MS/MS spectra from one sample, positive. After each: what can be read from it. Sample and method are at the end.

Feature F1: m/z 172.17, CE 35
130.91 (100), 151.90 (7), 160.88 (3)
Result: Tentative composition C10H22NO+. Elutes at 25.3 min.

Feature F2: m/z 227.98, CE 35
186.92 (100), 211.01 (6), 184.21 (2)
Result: Likely inorganic or metal-containing ion. Confidence 0.65. The spectrum may be mixed. Elutes at 25.3 min.

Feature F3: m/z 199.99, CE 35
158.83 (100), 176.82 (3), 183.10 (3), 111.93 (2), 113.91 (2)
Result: Likely inorganic or metal-containing ion. Confidence 0.65. The spectrum may be mixed. Elutes at 25.4 min.

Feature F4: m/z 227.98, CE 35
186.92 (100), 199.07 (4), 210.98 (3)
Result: Likely inorganic or metal-containing ion. Confidence 0.65. Elutes at 25.7 min.

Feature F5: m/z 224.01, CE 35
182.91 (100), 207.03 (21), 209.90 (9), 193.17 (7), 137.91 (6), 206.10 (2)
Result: Likely inorganic or metal-containing ion. Confidence 0.65. Elutes at 25.9 min.

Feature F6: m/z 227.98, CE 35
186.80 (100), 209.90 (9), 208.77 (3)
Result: Likely inorganic or metal-containing ion. Confidence 0.65. Elutes at 25.9 min.

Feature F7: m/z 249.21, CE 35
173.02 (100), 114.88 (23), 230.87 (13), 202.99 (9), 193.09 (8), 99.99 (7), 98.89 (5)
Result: Likely inorganic or metal-containing ion. This scan alone may not settle the call. Confidence 0.78. Elutes at 26.0 min.

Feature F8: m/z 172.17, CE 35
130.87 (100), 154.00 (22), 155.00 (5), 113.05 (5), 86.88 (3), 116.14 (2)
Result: Tentative composition C10H22NO+. The spectrum may be mixed. Elutes at 26.2 min.

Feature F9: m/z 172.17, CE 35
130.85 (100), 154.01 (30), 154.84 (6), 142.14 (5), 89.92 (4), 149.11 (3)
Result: Tentative composition C10H22NO+. Elutes at 26.2 min.

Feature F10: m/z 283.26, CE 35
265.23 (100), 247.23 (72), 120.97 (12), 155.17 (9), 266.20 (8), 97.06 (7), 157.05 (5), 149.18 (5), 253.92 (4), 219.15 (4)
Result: Tentative composition C18H35O2+. This spectrum alone may not be enough to confirm it. Elutes at 26.3 min.

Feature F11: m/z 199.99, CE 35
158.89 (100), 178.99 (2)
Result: Likely inorganic or metal-containing ion. Confidence 0.65. Elutes at 26.3 min.

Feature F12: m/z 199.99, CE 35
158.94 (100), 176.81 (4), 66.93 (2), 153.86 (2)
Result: Likely inorganic or metal-containing ion. Confidence 0.65. The spectrum may be mixed. Elutes at 26.3 min.

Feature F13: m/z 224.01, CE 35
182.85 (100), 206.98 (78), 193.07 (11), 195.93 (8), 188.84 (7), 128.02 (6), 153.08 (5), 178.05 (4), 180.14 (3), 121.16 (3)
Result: Likely inorganic or metal-containing ion. Confidence 0.65. Elutes at 26.4 min.

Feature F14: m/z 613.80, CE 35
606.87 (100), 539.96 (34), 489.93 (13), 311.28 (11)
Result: Likely inorganic or metal-containing ion. Confidence 0.65. The spectrum may be mixed. Elutes at 26.5 min.

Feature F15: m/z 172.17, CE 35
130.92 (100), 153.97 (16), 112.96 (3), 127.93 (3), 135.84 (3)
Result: Tentative composition C10H22NO+. Elutes at 26.5 min.

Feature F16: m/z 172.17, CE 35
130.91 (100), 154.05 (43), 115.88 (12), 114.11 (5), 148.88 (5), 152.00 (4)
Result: Tentative composition C10H22NO+. Elutes at 26.6 min.

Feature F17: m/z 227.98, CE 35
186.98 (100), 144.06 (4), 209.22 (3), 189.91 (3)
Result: Likely inorganic or metal-containing ion. Confidence 0.65. Elutes at 26.8 min.

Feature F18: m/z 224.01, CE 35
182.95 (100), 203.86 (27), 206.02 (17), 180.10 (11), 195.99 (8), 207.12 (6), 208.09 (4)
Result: Likely inorganic or metal-containing ion. Confidence 0.65. Elutes at 26.8 min.

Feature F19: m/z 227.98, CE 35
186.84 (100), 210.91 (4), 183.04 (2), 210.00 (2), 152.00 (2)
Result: Likely inorganic or metal-containing ion. Confidence 0.65. Elutes at 26.8 min.

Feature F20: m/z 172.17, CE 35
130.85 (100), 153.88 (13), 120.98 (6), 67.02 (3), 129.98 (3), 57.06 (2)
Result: Tentative composition C10H22NO+. Elutes at 27.0 min.

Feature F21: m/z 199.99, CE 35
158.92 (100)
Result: Likely inorganic or metal-containing ion. Confidence 0.65. The spectrum may be mixed. Elutes at 27.1 min.

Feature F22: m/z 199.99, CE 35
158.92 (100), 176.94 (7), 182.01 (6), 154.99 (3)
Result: Likely inorganic or metal-containing ion. Confidence 0.65. Elutes at 27.2 min.

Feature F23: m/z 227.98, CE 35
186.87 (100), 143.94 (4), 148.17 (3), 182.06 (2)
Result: Likely inorganic or metal-containing ion. Confidence 0.65. Elutes at 27.2 min.

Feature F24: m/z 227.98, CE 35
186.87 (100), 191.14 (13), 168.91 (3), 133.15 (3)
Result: Likely inorganic or metal-containing ion. Confidence 0.65. Elutes at 27.2 min.

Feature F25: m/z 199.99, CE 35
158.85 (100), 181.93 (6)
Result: Likely inorganic or metal-containing ion. Confidence 0.65. Elutes at 27.6 min.

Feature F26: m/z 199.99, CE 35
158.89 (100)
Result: Likely inorganic or metal-containing ion. Confidence 0.65. Elutes at 27.6 min.

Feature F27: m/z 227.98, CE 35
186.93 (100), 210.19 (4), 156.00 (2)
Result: Likely inorganic or metal-containing ion. This scan alone may not settle the call. Confidence 0.78. The spectrum may be mixed. Elutes at 27.6 min.

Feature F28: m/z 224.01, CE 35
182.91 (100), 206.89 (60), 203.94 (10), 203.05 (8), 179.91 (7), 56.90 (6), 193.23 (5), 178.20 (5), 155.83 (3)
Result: Likely inorganic or metal-containing ion. Confidence 0.65. The spectrum may be mixed. Elutes at 27.6 min.

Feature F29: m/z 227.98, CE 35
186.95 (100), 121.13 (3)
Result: Likely inorganic or metal-containing ion. Confidence 0.65. The spectrum may be mixed. Elutes at 27.7 min.

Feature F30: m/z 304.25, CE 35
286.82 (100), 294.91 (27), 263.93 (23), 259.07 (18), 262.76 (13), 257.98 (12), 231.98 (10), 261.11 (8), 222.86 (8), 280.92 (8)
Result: Tentative composition C16H34NO4+. Another ion of the same compound would help confirm this. Elutes at 27.7 min.

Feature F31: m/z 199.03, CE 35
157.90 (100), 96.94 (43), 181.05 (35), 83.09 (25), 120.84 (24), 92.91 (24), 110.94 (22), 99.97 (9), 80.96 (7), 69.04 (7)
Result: Likely inorganic or metal-containing ion. Confidence 0.65. Elutes at 27.7 min.

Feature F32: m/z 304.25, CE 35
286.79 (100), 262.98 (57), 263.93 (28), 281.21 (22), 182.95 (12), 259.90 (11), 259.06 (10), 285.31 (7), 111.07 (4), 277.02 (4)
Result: Tentative composition C16H34NO4+. Another ion of the same compound would help confirm this. Elutes at 27.8 min.

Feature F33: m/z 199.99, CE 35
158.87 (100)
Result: Likely inorganic or metal-containing ion. Confidence 0.65. The spectrum may be mixed. Elutes at 28.0 min.

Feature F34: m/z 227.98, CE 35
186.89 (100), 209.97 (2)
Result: Likely inorganic or metal-containing ion. Confidence 0.65. Elutes at 28.1 min.

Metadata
MS platform: LTQ-FT (Thermo Fisher Scientific)
This injection: blank injection
Title: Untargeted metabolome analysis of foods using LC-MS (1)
